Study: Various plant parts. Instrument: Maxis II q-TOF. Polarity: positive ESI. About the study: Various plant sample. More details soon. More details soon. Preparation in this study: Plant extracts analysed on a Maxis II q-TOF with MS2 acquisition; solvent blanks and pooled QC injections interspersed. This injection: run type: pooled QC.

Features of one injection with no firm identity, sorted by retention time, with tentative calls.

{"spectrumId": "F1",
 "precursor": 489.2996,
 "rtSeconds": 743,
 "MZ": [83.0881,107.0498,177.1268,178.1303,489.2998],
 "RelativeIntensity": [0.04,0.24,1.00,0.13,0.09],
 "ann": ["","C7H7O+","C12H17O+","","C32H41O4+ (precursor)"]}
-> Best ion formula, uncertain: C32H41O4+. Another ion of the same compound would help confirm this. (p = 0.87)

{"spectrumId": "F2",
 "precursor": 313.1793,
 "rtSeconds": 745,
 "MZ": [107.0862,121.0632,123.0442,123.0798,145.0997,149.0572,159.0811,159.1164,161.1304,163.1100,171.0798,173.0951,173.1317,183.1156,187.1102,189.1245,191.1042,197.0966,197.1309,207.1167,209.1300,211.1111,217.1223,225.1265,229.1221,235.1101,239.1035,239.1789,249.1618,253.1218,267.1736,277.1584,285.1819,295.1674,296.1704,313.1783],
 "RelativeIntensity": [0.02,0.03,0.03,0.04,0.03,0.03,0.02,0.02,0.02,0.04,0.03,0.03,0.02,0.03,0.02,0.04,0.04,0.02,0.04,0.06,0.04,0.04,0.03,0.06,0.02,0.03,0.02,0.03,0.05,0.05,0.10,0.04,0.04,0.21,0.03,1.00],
 "ann": ["C8H11+","C8H9O+","C7H7O2+","C8H11O+","C11H13+","","C11H11O+","C12H15+","C12H17+","C11H15O+","C12H11O+","C12H13O+","C13H17+","C14H15+","C13H15O+","","C12H15O2+","C14H13O+","C15H17+","C16H15+","C16H17+","C15H15O+","C14H17O2+ loss of C6H8O","C16H17O+ loss of C4H8O2","C15H17O2+ loss of C5H8O","C17H15O+ loss of C3H10O2","C16H15O2+ loss of C4H10O","C18H23+ loss of C2H2O3","C19H21+ loss of CH2O2 + H2O","C17H17O2+ loss of C3H8O","C19H23O+ loss of CH2O2","C20H21O+ loss of 2 H2O","C19H25O2+ loss of CO","C20H23O2+ loss of H2O","","C20H25O3+ (precursor)"]}
-> Composition C20H25O3+; not identified further. This scan alone may not settle the call. (p = 0.95)

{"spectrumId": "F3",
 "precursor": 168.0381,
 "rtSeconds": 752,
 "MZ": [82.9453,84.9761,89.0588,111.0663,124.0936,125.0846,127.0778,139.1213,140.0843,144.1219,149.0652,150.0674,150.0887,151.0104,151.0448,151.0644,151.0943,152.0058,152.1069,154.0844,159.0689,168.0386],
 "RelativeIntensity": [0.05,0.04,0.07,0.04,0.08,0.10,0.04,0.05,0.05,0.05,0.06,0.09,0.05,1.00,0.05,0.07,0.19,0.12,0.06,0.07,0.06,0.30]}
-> Precursor loses NH3 to 151.0104. Fragments with one fitting formula: 89.0588 C4H9O2+.

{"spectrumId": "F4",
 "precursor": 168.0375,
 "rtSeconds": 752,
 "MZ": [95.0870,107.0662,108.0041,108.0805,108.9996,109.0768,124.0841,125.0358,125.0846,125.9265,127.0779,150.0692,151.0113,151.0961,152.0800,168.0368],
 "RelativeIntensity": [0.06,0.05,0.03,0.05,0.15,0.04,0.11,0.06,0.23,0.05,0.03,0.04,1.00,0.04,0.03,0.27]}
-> Precursor loses NH3 to 151.0113. Candidate ion formulas, none certain: C4H7N3NaO3+ 0.15.

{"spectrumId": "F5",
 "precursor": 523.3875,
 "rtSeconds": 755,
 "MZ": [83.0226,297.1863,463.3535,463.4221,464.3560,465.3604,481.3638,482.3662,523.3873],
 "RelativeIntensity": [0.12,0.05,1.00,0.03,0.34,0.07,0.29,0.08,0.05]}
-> Fragments with one fitting formula: 83.0226 C3H3N2O+. Candidate ion formulas, none certain: C33H51N2O3+ 0.20.

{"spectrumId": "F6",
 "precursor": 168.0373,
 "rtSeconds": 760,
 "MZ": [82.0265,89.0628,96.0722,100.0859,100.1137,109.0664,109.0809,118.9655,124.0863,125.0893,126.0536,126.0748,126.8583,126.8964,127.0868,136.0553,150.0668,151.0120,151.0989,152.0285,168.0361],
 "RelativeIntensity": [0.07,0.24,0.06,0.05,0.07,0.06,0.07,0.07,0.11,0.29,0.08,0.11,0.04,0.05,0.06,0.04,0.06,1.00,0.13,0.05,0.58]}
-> Unknown.

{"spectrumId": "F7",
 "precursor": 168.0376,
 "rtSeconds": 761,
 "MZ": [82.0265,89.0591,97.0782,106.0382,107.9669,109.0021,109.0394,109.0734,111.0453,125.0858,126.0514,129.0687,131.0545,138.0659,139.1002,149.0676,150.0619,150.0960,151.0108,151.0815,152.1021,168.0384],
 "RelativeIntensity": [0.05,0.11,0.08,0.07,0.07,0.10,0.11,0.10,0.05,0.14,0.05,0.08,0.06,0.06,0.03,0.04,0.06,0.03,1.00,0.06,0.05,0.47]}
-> Precursor loses NH3 to 151.0108. Fragments with one fitting formula: 89.0591 C4H9O2+. Candidate ion formulas, none certain: C4H7N3NaO3+ 0.10.

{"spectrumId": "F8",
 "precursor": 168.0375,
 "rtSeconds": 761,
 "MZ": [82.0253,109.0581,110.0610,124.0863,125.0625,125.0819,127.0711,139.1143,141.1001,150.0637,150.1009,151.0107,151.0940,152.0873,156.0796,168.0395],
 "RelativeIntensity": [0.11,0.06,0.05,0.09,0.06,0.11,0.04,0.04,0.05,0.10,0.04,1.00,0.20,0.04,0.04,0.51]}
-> Precursor loses NH3 to 151.0107. Candidate ion formulas, none certain: C4H7N3NaO3+ 0.09.

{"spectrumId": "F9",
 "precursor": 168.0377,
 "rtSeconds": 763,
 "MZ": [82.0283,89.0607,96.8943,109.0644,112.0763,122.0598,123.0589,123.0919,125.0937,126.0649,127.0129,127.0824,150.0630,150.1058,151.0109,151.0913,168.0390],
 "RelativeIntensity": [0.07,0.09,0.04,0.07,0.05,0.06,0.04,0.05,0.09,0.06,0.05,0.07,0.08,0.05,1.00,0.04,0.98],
 "ann": ["C4H4NO+ loss of H3N2NaO2","","","","","","","","","","","","","","C4H4N2NaO3+ loss of NH3","","C4H7N3NaO3+ (precursor)"]}
-> Best ion formula, uncertain: C4H7N3NaO3+. (p = 0.63).
Structure candidates for C4H7N3O3 [M+Na]+, most likely first: N-(carbamoylcarbamoyl)acetamide, CC(=O)NC(=O)NC(N)=O, p=0.50; other, p=0.50

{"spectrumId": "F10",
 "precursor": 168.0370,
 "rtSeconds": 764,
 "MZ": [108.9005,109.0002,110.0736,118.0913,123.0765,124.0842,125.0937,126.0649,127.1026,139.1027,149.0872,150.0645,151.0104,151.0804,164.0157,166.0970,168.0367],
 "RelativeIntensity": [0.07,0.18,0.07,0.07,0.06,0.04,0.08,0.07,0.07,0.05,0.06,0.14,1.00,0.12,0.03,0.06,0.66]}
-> Precursor loses NH3 to 151.0104. Candidate ion formulas, none certain: C4H7N3NaO3+ 0.11.

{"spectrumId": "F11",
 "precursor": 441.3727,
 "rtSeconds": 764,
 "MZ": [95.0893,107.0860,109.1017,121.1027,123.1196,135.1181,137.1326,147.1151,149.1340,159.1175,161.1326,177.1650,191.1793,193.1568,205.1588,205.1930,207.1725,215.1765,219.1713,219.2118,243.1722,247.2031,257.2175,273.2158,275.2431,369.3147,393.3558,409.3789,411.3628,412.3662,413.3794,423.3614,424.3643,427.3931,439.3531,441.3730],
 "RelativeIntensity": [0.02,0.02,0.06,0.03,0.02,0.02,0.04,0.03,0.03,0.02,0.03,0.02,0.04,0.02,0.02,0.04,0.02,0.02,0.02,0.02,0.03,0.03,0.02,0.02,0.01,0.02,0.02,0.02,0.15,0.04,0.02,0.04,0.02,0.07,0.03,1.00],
 "ann": ["","C8H11+","C8H13+","C9H13+","","C10H15+","C10H17+","C11H15+","C11H17+","C12H15+","C12H17+","C13H21+","C14H23+","C13H21O+","C14H21O+","C15H25+","C14H23O+","C16H23+","C15H23O+","C16H27+","C17H23O+","C17H27O+","","","","C26H41O+ loss of C4H8O","","","C29H47O+ loss of CH2O","","C29H49O+ loss of CO","C30H47O+ loss of H2O","","","","C30H49O2+ (precursor)"]}
-> Likely formula C30H48O2 ([M+H]+, ion C30H49O2+). (p = 0.83).
Structure candidates for C30H48O2 [M+H]+, most likely first: Canophyllal, CC1C(=O)CCC2C1(C)CCC1C2(C)CCC2(C)C3CC(C)(C)CCC3(C=O)CCC12C, p=0.15; CC1C(=O)CCC2C1(C)CCC1(C)C3CCC4(C=O)CCC(C)(C)CC4C3(C)CCC21C, p=0.04; CC1CCC(=O)C2C1(C)CCC1C23CCC2(C)C4CC(C)(C)CCC4(C)CCC12COC3, p=0.03; other, p=0.78

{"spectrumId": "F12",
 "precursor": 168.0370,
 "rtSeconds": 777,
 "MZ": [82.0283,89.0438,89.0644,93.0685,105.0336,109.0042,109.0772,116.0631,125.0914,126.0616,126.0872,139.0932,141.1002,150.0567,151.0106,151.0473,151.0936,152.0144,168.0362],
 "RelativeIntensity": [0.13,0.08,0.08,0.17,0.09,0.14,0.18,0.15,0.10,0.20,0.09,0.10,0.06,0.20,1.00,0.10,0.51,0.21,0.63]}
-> Precursor loses NH3 to 151.0106.

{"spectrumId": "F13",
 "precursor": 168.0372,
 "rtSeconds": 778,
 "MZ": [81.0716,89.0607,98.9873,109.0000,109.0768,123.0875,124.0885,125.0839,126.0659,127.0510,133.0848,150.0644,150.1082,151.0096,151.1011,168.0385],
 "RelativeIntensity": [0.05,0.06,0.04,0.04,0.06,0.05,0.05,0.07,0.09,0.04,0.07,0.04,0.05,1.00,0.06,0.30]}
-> Precursor loses NH3 to 151.0096.

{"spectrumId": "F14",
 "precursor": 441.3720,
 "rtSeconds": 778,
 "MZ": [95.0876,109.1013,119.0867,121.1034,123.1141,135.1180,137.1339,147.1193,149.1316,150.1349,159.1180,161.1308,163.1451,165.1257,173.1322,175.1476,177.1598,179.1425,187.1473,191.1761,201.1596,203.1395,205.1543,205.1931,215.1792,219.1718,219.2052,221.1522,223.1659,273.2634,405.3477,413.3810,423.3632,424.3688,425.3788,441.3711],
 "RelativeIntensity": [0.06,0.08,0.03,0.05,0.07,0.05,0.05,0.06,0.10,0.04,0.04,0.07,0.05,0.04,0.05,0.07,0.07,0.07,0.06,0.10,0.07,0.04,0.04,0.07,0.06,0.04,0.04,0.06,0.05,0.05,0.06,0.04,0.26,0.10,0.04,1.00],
 "ann": ["","C8H13+","C9H11+","","","C10H15+","C10H17+","","C11H17+","","C12H15+","C12H17+","","C11H17O+","C13H17+","C13H19+","","C12H19O+","C14H19+","","","","","C15H25+","C16H23+","C15H23O+","","C14H21O2+","","","C30H45+ loss of 2 H2O","C29H49O+ loss of CO","C30H47O+ loss of H2O","","","C30H49O2+ (precursor)"]}
-> Likely formula C30H48O2 ([M+H]+, ion C30H49O2+). (p = 0.83)

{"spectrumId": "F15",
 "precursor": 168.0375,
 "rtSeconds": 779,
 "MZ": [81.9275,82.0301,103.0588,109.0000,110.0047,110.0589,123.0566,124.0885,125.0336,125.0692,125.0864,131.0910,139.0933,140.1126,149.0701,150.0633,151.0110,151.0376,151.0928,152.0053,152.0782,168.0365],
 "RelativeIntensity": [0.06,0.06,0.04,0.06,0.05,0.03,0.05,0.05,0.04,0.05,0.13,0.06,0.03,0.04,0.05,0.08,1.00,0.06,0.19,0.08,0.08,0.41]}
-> Precursor loses NH3 to 151.0110. Candidate ion formulas, none certain: C4H7N3NaO3+ 0.14.
